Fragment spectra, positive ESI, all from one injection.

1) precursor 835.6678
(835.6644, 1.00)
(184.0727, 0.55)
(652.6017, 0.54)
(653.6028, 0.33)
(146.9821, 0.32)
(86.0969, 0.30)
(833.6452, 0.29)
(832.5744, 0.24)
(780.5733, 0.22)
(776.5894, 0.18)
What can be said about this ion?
Assigned ions: 652.6017 C44H78NO2+, 184.0727 C5H15NO4P+, 86.0969 C5H12N+. Probably SM 44:5;O2, C49H91N2O6P, as [M+H]+. tR 878 s.

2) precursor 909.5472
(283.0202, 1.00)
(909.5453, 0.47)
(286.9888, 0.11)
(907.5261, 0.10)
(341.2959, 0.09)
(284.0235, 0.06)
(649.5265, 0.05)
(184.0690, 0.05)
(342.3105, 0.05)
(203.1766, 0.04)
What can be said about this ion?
Likely formula C47H83O13P ([M+Na]+, ion C47H83NaO13P+). Likely class: Glycerophospholipids. Confidence 0.78. tR 881 s.

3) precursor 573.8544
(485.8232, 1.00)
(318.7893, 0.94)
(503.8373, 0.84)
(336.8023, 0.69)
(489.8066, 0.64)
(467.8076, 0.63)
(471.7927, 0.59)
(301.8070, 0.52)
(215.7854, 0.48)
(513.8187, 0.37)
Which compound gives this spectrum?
Reads as inorganic or metal-containing ion. Confidence 0.65. tR 900 s.

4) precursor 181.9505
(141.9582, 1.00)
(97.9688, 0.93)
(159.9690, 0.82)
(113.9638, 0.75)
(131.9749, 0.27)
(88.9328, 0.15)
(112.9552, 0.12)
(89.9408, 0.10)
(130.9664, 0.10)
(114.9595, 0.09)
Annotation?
Reads as inorganic or metal-containing ion. Confidence 0.80. tR 900 s.

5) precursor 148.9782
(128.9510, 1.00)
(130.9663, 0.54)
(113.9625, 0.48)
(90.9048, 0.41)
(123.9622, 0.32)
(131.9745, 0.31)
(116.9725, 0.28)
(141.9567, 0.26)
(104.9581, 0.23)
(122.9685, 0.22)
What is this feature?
Reads as inorganic or metal-containing ion. Confidence 0.65. tR 900 s.

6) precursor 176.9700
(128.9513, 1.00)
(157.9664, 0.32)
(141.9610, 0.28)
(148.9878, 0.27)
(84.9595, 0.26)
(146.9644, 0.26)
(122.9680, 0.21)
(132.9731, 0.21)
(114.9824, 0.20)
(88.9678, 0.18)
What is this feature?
Reads as inorganic or metal-containing ion. Confidence 0.65. tR 900 s.

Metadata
Instrument: maXis 4G
Run type: blank
Project: Nobel twin study blood plasma
Repository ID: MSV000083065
